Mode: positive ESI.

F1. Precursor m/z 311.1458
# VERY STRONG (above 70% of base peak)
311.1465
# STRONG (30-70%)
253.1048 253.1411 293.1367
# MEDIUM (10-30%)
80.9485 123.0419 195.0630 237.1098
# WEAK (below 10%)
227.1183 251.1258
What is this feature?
Tentative composition C14H24NaO6+. The call may need more than this one scan. (p = 0.60). Retention time: 79 s.
Peak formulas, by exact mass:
  m/z 123.0419 C5H8NaO2+ (C9H16O4 lost)
  m/z 195.0630 C8H12NaO4+ (C6H12O2 lost)
  m/z 237.1098 C11H18NaO4+ (C3H6O2 lost)
  m/z 251.1258 C12H20NaO4+ (C2H4O2 lost)
  m/z 253.1048 C11H18NaO5+ (C3H6O lost)
  m/z 253.1411 C12H22NaO4+ (C2H2O2 lost)
  m/z 293.1367 C14H22NaO5+ (H2O lost)
  m/z 311.1465 precursor

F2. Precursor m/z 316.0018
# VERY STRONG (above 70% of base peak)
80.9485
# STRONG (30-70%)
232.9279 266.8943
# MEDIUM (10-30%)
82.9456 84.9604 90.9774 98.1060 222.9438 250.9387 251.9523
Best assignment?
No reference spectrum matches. No confident formula. Retention time: 56 s.

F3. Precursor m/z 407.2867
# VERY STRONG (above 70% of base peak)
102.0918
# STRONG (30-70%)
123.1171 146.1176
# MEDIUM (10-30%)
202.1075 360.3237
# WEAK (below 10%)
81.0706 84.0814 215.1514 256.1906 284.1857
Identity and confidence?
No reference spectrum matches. No confident formula. Fragments with one fitting formula: 146.1176 C7H16NO2+, 102.0918 C5H12NO+, 84.0814 C5H10N+, 81.0706 C6H9+. Retention time: 65 s.

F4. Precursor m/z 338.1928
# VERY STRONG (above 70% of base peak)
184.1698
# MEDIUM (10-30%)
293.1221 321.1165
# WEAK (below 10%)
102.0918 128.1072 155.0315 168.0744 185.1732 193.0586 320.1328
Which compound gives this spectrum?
Ion C16H29NNaO5+, likely [M+Na]+ of C16H29NO5; structure open. This ion alone may not settle the call. (p = 0.80). Retention time: 74 s.
Peak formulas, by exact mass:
  m/z 102.0918 C5H12NO+
  m/z 128.1072 C7H14NO+
  m/z 155.0315 C5H8NaO4+ (C11H21NO lost)
  m/z 184.1698 C11H22NO+ (C5H7NaO4 lost)

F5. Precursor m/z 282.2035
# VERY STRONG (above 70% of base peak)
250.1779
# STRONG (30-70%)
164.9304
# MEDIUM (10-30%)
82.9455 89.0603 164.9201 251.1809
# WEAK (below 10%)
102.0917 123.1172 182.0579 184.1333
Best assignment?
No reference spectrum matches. No confident formula. Neutral losses: CH4O to 250.1779. Fragments with one fitting formula: 102.0917 C5H12NO+, 89.0603 C4H9O2+. Retention time: 84 s.

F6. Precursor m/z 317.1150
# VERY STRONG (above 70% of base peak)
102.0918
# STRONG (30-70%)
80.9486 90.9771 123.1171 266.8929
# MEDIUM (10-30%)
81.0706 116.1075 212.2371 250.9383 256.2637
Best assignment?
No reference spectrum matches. No confident formula. Fragments with one fitting formula: 116.1075 C6H14NO+, 102.0918 C5H12NO+, 81.0706 C6H9+. Retention time: 64 s.

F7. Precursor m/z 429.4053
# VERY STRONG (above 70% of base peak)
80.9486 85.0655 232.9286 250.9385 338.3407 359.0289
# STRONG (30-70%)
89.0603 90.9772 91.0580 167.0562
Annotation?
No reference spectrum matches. No confident formula. Fragments with one fitting formula: 89.0603 C4H9O2+, 85.0655 C5H9O+. Retention time: 59 s.

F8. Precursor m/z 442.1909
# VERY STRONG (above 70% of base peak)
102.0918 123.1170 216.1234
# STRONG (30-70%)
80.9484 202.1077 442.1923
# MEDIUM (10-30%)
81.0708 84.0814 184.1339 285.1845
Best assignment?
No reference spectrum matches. Candidate ion formulas, none certain: C17H32NO12+, score 0.22. Fragments with one fitting formula: 102.0918 C5H12NO+, 84.0814 C5H10N+. Retention time: 79 s.

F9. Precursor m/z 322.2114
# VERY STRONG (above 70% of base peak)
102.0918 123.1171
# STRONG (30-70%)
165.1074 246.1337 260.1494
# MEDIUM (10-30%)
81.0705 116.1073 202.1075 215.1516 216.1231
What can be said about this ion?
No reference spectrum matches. No confident formula. Fragments with one fitting formula: 116.1073 C6H14NO+, 102.0918 C5H12NO+, 81.0705 C6H9+. Retention time: 67 s.

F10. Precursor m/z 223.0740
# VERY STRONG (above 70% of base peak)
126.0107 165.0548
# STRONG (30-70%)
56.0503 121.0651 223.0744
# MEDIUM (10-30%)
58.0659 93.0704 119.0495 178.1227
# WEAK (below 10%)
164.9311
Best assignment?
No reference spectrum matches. No confident formula. Fragments with one fitting formula: 121.0651 C8H9O+, 93.0704 C7H9+. Retention time: 78 s.

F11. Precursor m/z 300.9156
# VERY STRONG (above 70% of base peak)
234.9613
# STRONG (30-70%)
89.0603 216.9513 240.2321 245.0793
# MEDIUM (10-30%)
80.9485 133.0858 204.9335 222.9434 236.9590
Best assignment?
Reads as inorganic or metal-containing ion. (p = 0.80). Retention time: 39 s.

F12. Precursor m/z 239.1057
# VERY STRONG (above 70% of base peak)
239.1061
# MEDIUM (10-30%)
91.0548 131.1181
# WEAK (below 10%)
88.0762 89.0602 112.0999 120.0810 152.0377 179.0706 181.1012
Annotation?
Likely 4-(2-Hydroxyethyl)-1-piperazineethanesulfonic acid, O=S(=O)(O)CCN1CCN(CCO)CC1 (C8H18N2O4S, [M+H]+). Class: Diazinanes. (p = 0.86). Retention time: 91 s.
Structure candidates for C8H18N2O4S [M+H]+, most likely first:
  4-(2-Hydroxyethyl)-1-piperazineethanesulfonic acid, O=S(=O)(O)CCN1CCN(CCO)CC1 86%
  something else 14%
Peak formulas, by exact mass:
  m/z 88.0762 C4H10NO+ (C4H9NO3S lost)
  m/z 89.0602 C4H9O2+ (C4H10N2O2S lost)
  m/z 91.0548 C7H7+ (CH12N2O4S lost)
  m/z 120.0810 C8H10N+ (H9NO4S lost)
  m/z 131.1181 C6H15N2O+ from *N1CCN(CCO)CC1
  m/z 152.0377 C4H10NO3S+ (C4H9NO lost)
  m/z 181.1012 C6H17N2O2S+ (C2H2O2 lost)
  m/z 239.1061 precursor

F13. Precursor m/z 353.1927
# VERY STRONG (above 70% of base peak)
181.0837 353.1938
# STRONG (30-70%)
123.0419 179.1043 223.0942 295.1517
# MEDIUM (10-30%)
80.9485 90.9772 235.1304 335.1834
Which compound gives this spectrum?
Ion C17H30NaO6+, likely [M+Na]+ of C17H30O6; structure open. (p = 0.85). Retention time: 80 s.
Peak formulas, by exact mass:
  m/z 123.0419 C5H8NaO2+
  m/z 179.1043 C9H16NaO2+ (C8H14O4 lost)
  m/z 181.0837 C8H14NaO3+ (C9H16O3 lost)
  m/z 223.0942 C10H16NaO4+ (C7H14O2 lost)
  m/z 235.1304 C12H20NaO3+ (C5H10O3 lost)
  m/z 295.1517 C14H24NaO5+ (C3H6O lost)
  m/z 335.1834 C17H28NaO5+ (H2O lost)
  m/z 353.1938 precursor

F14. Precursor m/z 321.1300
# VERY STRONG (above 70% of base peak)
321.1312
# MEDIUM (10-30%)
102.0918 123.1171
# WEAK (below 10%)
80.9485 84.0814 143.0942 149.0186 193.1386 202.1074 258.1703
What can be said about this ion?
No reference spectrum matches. No confident formula. Fragments with one fitting formula: 102.0918 C5H12NO+, 84.0814 C5H10N+. Retention time: 77 s.

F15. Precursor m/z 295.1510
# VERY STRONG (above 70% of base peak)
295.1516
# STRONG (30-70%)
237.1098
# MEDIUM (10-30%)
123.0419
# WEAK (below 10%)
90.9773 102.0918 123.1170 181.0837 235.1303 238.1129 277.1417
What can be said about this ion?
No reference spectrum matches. No confident formula. Neutral losses: H2O to 277.1417, C2H4O2 to 235.1303. Fragments with one fitting formula: 102.0918 C5H12NO+. Retention time: 79 s.

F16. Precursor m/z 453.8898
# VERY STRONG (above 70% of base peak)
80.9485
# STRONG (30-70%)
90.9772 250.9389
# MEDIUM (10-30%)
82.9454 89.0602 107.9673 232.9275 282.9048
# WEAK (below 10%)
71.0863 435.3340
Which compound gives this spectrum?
Reads as inorganic or metal-containing ion. (p = 0.80). Retention time: 14 s.

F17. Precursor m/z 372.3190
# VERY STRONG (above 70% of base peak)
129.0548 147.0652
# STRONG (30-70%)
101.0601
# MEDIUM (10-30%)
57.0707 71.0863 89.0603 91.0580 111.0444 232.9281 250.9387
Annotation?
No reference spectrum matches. No confident formula. Fragments with one fitting formula: 129.0548 C6H9O3+, 111.0444 C6H7O2+, 101.0601 C5H9O2+, 89.0603 C4H9O2+, 71.0863 C5H11+. Retention time: 36 s.

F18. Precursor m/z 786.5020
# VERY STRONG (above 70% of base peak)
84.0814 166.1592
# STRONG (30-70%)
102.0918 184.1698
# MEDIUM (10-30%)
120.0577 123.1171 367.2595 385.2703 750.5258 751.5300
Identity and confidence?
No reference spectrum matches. No confident formula. Fragments with one fitting formula: 166.1592 C11H20N+, 102.0918 C5H12NO+, 84.0814 C5H10N+. Retention time: 91 s.

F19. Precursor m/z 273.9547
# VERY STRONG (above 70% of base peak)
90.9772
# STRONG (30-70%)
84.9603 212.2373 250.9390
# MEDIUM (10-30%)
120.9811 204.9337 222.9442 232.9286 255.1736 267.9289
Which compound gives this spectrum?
Reads as inorganic or metal-containing ion. (p = 0.80). Retention time: 56 s.

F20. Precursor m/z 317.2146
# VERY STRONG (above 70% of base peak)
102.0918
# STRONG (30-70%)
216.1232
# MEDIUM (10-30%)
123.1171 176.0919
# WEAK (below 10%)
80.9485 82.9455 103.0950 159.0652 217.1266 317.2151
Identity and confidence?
Ion C16H30NO5+, likely [M+H]+ of C16H29NO5; structure open. The selected precursor is its M+1 isotope peak. (p = 0.82). Retention time: 70 s.

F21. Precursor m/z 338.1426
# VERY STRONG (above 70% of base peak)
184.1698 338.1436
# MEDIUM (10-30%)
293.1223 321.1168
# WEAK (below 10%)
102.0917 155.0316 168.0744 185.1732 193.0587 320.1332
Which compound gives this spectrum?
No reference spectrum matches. Candidate ion formulas, none certain: C17H24NO4S+, score 0.19. Neutral losses: NH3 to 321.1168, CH3NO to 293.1223. Fragments with one fitting formula: 102.0917 C5H12NO+. Retention time: 74 s.

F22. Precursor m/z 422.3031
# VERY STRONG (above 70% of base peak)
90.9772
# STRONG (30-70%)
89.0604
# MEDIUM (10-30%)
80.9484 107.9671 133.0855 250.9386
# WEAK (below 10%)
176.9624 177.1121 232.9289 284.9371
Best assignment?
Ion formula C23H45KNO3+; adduct and structure open. This ion alone may not settle the call. Much of the strong signal is not assigned to this ion. Retention time: 33 s.

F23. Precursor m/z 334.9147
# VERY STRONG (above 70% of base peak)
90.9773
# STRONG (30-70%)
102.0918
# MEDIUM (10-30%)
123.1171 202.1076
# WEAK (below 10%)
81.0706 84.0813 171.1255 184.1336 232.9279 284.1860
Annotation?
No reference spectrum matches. No confident formula. Fragments with one fitting formula: 102.0918 C5H12NO+, 84.0813 C5H10N+, 81.0706 C6H9+. Retention time: 66 s.

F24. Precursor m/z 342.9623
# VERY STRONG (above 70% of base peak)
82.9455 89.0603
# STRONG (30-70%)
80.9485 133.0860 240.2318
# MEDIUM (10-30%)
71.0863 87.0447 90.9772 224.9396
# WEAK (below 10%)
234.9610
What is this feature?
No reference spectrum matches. No confident formula. Fragments with one fitting formula: 133.0860 C6H13O3+, 89.0603 C4H9O2+, 87.0447 C4H7O2+. Retention time: 50 s.

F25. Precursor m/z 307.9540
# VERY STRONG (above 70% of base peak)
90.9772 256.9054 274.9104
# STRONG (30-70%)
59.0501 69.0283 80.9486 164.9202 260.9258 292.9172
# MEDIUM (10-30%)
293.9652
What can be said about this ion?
Reads as inorganic or metal-containing ion. (p = 0.80). Retention time: 24 s.

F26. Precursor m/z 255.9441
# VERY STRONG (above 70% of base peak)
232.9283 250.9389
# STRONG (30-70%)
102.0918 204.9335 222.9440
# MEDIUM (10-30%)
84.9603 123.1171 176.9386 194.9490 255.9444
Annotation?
Reads as inorganic or metal-containing ion. (p = 0.80). Retention time: 63 s.

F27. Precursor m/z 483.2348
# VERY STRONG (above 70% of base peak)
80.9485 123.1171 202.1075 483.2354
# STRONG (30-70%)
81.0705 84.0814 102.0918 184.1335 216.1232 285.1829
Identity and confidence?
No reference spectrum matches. No confident formula. Fragments with one fitting formula: 102.0918 C5H12NO+, 84.0814 C5H10N+, 81.0705 C6H9+. Retention time: 89 s.

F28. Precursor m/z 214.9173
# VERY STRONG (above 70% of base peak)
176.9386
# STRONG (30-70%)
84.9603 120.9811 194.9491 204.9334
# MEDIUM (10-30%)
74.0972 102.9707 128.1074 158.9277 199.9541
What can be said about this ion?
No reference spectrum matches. No confident formula. Retention time: 47 s.

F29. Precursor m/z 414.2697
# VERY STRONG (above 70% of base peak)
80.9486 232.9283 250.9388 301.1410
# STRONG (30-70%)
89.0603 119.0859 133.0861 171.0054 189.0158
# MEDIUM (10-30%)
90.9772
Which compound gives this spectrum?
Tentative composition C18H40NO9+. This ion alone may not settle the call. Much of the strong signal is not assigned to this ion. Retention time: 55 s.

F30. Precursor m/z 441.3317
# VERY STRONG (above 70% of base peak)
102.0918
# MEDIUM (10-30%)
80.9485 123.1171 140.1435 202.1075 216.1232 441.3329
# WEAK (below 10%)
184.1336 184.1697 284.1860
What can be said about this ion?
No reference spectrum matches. Candidate ion formulas, none certain: C24H45N2O5+, score 0.65. If C24H45N2O5+: fragments: 284.1860 C15H26NO4+, 216.1232 C10H18NO4+, 202.1075 C9H16NO4+, 184.1697 C11H22NO+, 184.1336 C10H18NO2+, 140.1435 C9H18N+, 102.0918 C5H12NO+. Retention time: 69 s.

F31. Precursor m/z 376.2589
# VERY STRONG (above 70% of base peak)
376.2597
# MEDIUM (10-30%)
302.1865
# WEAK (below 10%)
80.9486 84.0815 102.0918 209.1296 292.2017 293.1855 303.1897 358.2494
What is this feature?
[M+H]+ of C21H33N3O3; best candidate, uncertain: CC(C)(C)C(=O)Nc1cc(NC(=O)C(C)(C)C)cc(NC(=O)C(C)(C)C)c1. (p = 0.57). Retention time: 91 s.
Structure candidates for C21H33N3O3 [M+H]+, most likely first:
  CC(C)(C)C(=O)Nc1cc(NC(=O)C(C)(C)C)cc(NC(=O)C(C)(C)C)c1 57%
  something else 43%
Peak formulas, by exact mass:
  m/z 84.0815 C5H10N+
  m/z 102.0918 C5H12NO+
  m/z 209.1296 C11H17N2O2+ (C10H17NO lost)
  m/z 302.1865 C17H24N3O2+ (C4H10O lost)
  m/z 358.2494 C21H32N3O2+ (H2O lost)
  m/z 376.2597 precursor

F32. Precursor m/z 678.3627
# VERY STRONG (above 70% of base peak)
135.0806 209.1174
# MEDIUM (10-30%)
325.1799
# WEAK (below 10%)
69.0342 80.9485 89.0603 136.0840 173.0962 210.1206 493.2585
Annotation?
[M+NH4]+ of C39H48O9; best candidate, uncertain: CC(C)(c1ccc(OCC(O)CO)cc1)c1ccc(OCC(O)COc2ccc(C(C)(C)c3ccc(OCC(O)CO)cc3)cc2)cc1. Class: Benzene and substituted derivatives. (p = 0.55). Retention time: 84 s.
Structure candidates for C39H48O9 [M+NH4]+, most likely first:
  CC(C)(c1ccc(OCC(O)CO)cc1)c1ccc(OCC(O)COc2ccc(C(C)(C)c3ccc(OCC(O)CO)cc3)cc2)cc1 55%
  COC(O)COc1ccc(C(C)(C)c2ccc(OCC(O)COc3ccc(C(C)(C)c4ccc(OCC(O)OC)cc4)cc3)cc2)cc1 9%
  something else 36%
Peak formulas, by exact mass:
  m/z 69.0342 C4H5O+
  m/z 135.0806 C9H11O+
  m/z 173.0962 C12H13O+
  m/z 209.1174 C12H17O3+
  m/z 325.1799 C21H25O3+
  m/z 493.2585 C30H37O6+ (C9H15NO3 lost)

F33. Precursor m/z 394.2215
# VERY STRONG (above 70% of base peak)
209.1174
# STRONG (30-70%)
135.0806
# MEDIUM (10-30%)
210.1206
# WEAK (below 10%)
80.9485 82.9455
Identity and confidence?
Likely Bisphenol A bis(2,3-dihydroxypropyl) ether, CC(C)(c1ccc(OCC(O)CO)cc1)c1ccc(OCC(O)CO)cc1 (C21H28O6, [M+NH4]+). Class: Benzene and substituted derivatives. (p = 0.89). Retention time: 78 s.
Structure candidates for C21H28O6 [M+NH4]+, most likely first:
  Bisphenol A bis(2,3-dihydroxypropyl) ether, CC(C)(c1ccc(OCC(O)CO)cc1)c1ccc(OCC(O)CO)cc1 89%
  something else 11%
Peak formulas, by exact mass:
  m/z 135.0806 C9H11O+
  m/z 209.1174 C12H17O3+ from *C(C)(C)c1ccc(OCC(O)CO)cc1

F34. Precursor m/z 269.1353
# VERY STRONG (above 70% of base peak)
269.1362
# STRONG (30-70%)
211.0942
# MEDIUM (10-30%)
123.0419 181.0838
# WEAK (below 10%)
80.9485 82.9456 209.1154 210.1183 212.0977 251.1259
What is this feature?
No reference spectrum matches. No confident formula. Retention time: 78 s.

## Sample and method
Organism: Mus musculus
MS platform: Q Exactive Plus
This injection: material: cells; treatment: acetamiprid; strain: Neuro-2a
Title: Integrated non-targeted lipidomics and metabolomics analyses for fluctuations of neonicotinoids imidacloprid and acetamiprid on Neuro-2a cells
